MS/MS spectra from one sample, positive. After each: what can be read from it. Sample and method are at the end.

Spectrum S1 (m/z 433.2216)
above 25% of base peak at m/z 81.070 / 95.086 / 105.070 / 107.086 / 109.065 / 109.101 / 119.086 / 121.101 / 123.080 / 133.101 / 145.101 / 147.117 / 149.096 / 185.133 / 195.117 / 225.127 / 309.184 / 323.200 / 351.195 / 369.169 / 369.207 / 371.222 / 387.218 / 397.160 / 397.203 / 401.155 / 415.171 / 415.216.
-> Low-mass fragments fit 149.096 C10H13O+, 147.117 C11H15+, 133.101 C10H13+, 123.080 C8H11O+, 121.101 C9H13+, 119.086 C9H11+, 109.101 C8H13+, 109.065 C7H9O+, 107.086 C8H11+, 105.070 C8H9+, 95.086 C7H11+, 81.070 C6H9+. Eluted at 7.6 min.

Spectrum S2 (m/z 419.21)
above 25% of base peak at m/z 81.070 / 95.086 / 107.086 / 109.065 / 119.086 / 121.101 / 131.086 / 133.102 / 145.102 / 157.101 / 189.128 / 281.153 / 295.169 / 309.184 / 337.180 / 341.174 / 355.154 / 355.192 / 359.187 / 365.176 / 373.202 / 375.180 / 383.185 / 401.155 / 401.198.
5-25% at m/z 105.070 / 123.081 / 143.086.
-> Low-mass fragments fit 143.086 C11H11+, 133.102 C10H13+, 131.086 C10H11+, 123.081 C8H11O+, 121.101 C9H13+, 119.086 C9H11+, 109.065 C7H9O+, 107.086 C8H11+, 105.070 C8H9+, 95.086 C7H11+, 81.070 C6H9+. Eluted at 7.1 min.

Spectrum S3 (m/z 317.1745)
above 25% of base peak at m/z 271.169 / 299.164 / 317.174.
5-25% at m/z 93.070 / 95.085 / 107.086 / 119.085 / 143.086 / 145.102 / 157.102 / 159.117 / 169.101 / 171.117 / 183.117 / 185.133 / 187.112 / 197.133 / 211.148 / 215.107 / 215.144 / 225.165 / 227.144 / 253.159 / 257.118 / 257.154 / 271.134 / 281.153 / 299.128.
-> Low-mass fragments fit 171.117 C13H15+, 169.101 C13H13+, 159.117 C12H15+, 143.086 C11H11+, 119.085 C9H11+, 107.086 C8H11+, 95.085 C7H11+, 93.070 C7H9+. Eluted at 7.5 min.

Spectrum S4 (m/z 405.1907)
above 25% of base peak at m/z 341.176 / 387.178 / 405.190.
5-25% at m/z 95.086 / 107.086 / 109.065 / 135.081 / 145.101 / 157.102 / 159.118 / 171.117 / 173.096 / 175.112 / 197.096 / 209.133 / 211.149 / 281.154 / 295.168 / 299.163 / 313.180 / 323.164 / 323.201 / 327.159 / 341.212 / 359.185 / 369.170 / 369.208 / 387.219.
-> Low-mass fragments fit 171.117 C13H15+, 159.118 C12H15+, 135.081 C9H11O+, 109.065 C7H9O+, 107.086 C8H11+, 95.086 C7H11+. Eluted at 7.1 min.

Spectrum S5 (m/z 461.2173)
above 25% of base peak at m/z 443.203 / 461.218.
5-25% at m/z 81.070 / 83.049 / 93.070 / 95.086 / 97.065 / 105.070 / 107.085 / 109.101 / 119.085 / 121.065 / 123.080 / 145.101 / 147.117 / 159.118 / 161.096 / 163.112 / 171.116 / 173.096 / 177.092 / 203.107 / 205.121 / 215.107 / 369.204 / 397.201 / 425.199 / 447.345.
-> Low-mass fragments fit 171.116 C13H15+, 163.112 C11H15O+, 159.118 C12H15+, 147.117 C11H15+, 123.080 C8H11O+, 121.065 C8H9O+, 119.085 C9H11+, 109.101 C8H13+, 107.085 C8H11+, 105.070 C8H9+, 97.065 C6H9O+, 95.086 C7H11+, 93.070 C7H9+, 83.049 C5H7O+, 81.070 C6H9+. Eluted at 7.4 min.

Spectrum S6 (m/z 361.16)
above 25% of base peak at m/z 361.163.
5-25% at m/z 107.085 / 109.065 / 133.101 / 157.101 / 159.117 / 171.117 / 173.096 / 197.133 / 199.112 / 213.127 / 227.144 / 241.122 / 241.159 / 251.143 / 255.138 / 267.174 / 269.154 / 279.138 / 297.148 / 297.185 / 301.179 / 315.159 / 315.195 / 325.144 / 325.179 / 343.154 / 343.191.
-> Low-mass fragments fit 171.117 C13H15+, 159.117 C12H15+, 133.101 C10H13+, 109.065 C7H9O+, 107.085 C8H11+. Eluted at 7.2 min.

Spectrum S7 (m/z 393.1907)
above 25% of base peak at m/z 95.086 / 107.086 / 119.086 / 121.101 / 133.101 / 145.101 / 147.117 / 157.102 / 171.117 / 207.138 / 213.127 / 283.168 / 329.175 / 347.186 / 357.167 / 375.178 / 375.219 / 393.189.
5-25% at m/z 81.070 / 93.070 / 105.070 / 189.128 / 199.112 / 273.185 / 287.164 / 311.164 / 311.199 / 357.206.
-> Low-mass fragments fit 171.117 C13H15+, 147.117 C11H15+, 133.101 C10H13+, 121.101 C9H13+, 119.086 C9H11+, 107.086 C8H11+, 105.070 C8H9+, 95.086 C7H11+, 93.070 C7H9+, 81.070 C6H9+. Eluted at 7.4 min.

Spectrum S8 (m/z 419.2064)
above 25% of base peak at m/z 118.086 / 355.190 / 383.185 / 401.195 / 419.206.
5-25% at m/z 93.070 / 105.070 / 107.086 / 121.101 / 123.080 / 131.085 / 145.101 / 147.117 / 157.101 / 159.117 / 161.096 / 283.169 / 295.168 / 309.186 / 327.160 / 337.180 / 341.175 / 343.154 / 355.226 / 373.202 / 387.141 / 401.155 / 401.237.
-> Low-mass fragments fit 159.117 C12H15+, 147.117 C11H15+, 131.085 C10H11+, 123.080 C8H11O+, 121.101 C9H13+, 118.086 C5H12NO2+, 107.086 C8H11+, 105.070 C8H9+, 93.070 C7H9+. Eluted at 7.4 min.

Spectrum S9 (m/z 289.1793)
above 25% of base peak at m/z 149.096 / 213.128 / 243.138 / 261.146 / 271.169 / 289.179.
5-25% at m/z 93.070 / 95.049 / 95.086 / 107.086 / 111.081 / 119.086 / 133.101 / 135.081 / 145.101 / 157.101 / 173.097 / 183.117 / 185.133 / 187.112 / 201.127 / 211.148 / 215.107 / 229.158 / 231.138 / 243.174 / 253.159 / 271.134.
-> Low-mass fragments fit 149.096 C10H13O+, 135.081 C9H11O+, 133.101 C10H13+, 119.086 C9H11+, 111.081 C7H11O+, 107.086 C8H11+, 95.086 C7H11+, 95.049 C6H7O+, 93.070 C7H9+. Eluted at 7.5 min.

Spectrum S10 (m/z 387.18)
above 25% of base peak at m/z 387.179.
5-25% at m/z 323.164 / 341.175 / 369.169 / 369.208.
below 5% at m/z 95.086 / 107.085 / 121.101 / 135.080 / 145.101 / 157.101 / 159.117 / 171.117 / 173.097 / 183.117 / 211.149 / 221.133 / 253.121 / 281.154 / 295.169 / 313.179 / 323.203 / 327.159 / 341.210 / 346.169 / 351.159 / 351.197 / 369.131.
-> Low-mass fragments fit 171.117 C13H15+, 159.117 C12H15+, 121.101 C9H13+, 107.085 C8H11+, 95.086 C7H11+. Eluted at 7.2 min.

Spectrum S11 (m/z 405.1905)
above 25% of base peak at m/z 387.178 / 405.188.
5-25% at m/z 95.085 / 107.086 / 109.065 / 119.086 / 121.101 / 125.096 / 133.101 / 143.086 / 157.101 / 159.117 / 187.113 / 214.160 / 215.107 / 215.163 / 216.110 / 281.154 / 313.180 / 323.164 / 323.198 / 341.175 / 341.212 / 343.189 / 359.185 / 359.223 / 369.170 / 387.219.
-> Low-mass fragments fit 159.117 C12H15+, 143.086 C11H11+, 133.101 C10H13+, 125.096 C8H13O+, 121.101 C9H13+, 119.086 C9H11+, 109.065 C7H9O+, 107.086 C8H11+, 95.085 C7H11+. Eluted at 7.5 min.

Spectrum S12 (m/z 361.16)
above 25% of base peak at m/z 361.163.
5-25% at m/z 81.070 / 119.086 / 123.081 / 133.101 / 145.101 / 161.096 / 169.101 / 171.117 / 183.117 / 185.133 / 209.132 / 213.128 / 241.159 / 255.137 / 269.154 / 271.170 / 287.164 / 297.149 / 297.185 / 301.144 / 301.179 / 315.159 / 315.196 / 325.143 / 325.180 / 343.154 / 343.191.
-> Likely calcium adduct ion: CaC15H31NO4S+. Confidence 0.56. Eluted at 7.6 min.

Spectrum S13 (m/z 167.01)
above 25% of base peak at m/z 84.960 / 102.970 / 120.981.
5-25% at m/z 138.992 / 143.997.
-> Likely calcium adduct ion: CaC3H8N2O2Na+. Confidence 0.86. Eluted at 7.6 min.

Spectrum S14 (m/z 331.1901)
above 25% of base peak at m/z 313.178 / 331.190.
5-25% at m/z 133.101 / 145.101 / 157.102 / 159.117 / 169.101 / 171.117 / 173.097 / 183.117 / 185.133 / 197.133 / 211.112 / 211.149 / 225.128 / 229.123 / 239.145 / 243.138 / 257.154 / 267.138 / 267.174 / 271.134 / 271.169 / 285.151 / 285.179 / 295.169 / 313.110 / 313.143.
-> Low-mass fragments fit 171.117 C13H15+, 169.101 C13H13+, 159.117 C12H15+, 133.101 C10H13+. Eluted at 7.2 min.

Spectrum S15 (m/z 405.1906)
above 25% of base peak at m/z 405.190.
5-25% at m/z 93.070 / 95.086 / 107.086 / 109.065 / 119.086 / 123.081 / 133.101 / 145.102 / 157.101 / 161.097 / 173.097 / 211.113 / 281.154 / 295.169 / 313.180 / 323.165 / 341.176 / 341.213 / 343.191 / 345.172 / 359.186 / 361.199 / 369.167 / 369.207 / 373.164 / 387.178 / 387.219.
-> Low-mass fragments fit 133.101 C10H13+, 123.081 C8H11O+, 119.086 C9H11+, 109.065 C7H9O+, 107.086 C8H11+, 95.086 C7H11+, 93.070 C7H9+. Eluted at 7.3 min.

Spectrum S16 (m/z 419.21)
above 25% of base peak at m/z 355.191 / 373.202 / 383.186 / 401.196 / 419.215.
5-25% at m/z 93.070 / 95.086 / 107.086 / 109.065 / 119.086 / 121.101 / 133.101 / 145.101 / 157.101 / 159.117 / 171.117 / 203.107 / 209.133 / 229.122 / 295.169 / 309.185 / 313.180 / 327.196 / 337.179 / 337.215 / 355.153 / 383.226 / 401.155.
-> Low-mass fragments fit 171.117 C13H15+, 159.117 C12H15+, 133.101 C10H13+, 121.101 C9H13+, 119.086 C9H11+, 109.065 C7H9O+, 107.086 C8H11+, 95.086 C7H11+, 93.070 C7H9+. Eluted at 7.3 min.

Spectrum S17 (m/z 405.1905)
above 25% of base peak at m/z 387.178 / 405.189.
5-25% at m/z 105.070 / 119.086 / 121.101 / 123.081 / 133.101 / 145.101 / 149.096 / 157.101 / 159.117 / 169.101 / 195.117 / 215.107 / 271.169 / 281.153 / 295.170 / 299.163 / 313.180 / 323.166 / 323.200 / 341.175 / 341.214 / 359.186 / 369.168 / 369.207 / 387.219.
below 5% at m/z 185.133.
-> Low-mass fragments fit 169.101 C13H13+, 159.117 C12H15+, 149.096 C10H13O+, 133.101 C10H13+, 123.081 C8H11O+, 121.101 C9H13+, 119.086 C9H11+, 105.070 C8H9+. Eluted at 7.4 min.

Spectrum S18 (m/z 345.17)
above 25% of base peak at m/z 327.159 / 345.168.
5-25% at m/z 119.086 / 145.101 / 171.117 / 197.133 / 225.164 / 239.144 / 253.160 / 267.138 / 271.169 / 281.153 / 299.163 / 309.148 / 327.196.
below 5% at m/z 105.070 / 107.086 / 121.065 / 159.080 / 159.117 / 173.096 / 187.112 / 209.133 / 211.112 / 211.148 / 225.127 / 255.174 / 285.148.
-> Low-mass fragments fit 171.117 C13H15+, 159.117 C12H15+, 121.065 C8H9O+, 119.086 C9H11+, 107.086 C8H11+, 105.070 C8H9+. Eluted at 7.1 min.

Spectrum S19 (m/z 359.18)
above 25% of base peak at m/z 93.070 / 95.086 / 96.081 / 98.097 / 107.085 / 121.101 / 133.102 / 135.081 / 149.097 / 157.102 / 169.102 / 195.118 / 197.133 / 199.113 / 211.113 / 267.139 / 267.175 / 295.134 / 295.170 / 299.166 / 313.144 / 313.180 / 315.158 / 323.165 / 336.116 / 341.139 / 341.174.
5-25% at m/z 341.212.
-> Likely calcium adduct ion: CaC16H33NO3S+. Confidence 0.52. Eluted at 7.2 min.

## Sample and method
Source given for the study: environmental samples
MS platform: Q Exactive
Preparation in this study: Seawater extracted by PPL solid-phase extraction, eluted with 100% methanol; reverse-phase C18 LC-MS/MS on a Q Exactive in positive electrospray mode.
Material: seawater dissolved organic matter
Extract: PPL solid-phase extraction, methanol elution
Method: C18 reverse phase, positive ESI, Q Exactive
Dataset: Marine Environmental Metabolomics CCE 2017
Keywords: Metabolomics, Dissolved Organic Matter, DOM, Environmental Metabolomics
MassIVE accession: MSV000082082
